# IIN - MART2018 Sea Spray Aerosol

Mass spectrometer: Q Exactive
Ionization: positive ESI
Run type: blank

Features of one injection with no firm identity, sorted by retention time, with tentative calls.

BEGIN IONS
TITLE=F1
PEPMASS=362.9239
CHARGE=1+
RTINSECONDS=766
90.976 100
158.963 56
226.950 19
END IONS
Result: Reads as inorganic or metal-containing ion.

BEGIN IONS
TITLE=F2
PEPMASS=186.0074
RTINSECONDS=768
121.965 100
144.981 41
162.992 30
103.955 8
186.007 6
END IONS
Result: Reads as inorganic or metal-containing ion.

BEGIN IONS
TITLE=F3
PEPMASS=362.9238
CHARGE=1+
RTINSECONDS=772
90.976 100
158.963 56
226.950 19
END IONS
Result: Reads as inorganic or metal-containing ion.

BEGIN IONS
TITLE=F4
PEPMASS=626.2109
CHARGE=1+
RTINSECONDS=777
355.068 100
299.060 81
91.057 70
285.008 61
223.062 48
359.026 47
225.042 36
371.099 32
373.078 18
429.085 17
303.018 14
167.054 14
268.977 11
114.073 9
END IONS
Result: Reads as siloxane background ion.

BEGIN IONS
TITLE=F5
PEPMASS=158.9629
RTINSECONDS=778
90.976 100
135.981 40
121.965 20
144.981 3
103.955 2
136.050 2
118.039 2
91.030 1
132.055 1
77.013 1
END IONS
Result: Reads as inorganic or metal-containing ion.

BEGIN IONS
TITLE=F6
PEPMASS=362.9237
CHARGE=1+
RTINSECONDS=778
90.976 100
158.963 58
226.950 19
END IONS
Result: Reads as inorganic or metal-containing ion.

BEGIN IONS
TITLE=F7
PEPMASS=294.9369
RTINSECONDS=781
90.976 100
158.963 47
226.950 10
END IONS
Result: Reads as inorganic or metal-containing ion.

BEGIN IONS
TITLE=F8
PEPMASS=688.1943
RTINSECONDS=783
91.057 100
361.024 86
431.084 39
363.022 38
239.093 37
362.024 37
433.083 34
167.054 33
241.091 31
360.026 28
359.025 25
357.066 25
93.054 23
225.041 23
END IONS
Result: Unknown.

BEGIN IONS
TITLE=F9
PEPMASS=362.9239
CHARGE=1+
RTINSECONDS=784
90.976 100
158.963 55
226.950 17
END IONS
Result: Likely salt cluster ion: C5H5O10Na6+.

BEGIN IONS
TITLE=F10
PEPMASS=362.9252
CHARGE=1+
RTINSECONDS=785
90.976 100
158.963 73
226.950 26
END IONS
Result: Reads as inorganic or metal-containing ion.

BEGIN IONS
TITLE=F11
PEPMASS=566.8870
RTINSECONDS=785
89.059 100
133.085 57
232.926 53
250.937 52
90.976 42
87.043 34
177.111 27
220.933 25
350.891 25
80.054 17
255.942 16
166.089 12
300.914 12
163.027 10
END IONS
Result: Reads as inorganic or metal-containing ion. This scan alone may not settle the call.

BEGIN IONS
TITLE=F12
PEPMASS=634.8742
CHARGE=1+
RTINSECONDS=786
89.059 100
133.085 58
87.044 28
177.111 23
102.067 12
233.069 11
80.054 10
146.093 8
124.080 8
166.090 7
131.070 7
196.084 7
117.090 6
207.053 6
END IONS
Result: Reads as inorganic or metal-containing ion. This scan alone may not settle the call.

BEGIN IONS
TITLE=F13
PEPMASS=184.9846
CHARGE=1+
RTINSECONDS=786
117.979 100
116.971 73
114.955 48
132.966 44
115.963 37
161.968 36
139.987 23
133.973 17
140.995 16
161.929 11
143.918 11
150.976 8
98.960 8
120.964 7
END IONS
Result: Reads as inorganic or metal-containing ion.

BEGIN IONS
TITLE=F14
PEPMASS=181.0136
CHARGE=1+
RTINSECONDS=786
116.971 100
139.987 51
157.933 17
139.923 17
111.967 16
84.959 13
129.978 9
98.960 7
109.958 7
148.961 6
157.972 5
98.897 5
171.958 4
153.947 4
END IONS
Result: Reads as inorganic or metal-containing ion.

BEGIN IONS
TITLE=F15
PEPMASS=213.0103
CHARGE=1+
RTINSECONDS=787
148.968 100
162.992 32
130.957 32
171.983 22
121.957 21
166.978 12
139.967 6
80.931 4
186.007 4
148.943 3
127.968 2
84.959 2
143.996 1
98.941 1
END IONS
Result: Reads as inorganic or metal-containing ion.
